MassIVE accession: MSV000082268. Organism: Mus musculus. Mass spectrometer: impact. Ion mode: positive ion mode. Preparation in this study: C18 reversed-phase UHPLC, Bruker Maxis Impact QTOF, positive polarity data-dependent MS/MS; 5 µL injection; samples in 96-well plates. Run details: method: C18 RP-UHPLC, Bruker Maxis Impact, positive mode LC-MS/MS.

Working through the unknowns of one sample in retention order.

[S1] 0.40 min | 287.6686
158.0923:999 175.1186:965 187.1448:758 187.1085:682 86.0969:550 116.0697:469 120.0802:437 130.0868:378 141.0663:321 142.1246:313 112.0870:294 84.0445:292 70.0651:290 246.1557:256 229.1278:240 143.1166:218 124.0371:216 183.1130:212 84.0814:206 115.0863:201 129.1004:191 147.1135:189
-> By mass alone: 84.0445 C4H6NO+, 70.0651 C4H8N+. No formula scored well. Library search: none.

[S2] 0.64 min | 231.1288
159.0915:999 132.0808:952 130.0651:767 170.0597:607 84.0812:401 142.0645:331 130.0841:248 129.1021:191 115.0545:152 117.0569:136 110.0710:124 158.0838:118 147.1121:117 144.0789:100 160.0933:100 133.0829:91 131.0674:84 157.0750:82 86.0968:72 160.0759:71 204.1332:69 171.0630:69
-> By mass alone: 110.0710 C5H8N3+, 86.0968 C5H12N+, 84.0812 C5H10N+. No formula scored well. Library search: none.

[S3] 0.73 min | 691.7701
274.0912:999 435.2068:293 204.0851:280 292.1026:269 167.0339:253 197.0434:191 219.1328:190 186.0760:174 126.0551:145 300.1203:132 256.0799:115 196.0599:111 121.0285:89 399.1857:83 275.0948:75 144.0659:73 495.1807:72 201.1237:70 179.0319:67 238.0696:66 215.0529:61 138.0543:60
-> By mass alone: 138.0543 C7H8NO2+, 126.0551 C6H8NO2+. No formula scored well. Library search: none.

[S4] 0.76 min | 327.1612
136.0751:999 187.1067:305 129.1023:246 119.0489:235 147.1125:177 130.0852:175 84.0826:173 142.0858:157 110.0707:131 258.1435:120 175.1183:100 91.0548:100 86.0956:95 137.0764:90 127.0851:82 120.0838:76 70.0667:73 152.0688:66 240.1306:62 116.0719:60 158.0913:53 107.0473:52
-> By mass alone: 110.0707 C5H8N3+, 86.0956 C5H12N+. No formula scored well. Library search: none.

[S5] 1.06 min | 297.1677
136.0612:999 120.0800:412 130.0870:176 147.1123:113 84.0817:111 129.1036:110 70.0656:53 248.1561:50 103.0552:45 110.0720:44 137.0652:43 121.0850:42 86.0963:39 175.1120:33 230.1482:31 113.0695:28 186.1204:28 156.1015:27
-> By mass alone: 147.1123 C6H15N2O2+, 136.0612 C5H6N5+, 70.0656 C4H8N+. No formula scored well. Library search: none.

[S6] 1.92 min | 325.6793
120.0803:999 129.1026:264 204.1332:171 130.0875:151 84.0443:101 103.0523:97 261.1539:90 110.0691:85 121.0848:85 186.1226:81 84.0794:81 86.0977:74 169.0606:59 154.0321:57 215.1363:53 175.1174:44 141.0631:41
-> By mass alone: 84.0443 C4H6NO+. No formula scored well. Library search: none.

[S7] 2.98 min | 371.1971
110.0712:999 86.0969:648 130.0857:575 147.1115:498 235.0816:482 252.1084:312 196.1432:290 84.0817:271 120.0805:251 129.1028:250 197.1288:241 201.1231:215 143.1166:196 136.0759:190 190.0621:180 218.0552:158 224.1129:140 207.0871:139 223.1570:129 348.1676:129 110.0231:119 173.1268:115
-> By mass alone: 136.0759 C8H10NO+, 130.0857 C6H12NO2+, 110.0712 C5H8N3+, 110.0231 C5H4NO2+. No formula scored well. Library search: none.

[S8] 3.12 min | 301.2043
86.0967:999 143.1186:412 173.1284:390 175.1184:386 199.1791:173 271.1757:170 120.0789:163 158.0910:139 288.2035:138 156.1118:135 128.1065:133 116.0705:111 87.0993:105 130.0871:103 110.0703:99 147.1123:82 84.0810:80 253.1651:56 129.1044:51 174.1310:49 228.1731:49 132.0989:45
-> By mass alone: 128.1065 C7H14NO+, 110.0703 C5H8N3+, 86.0967 C5H12N+, 84.0810 C5H10N+. No formula scored well. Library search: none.
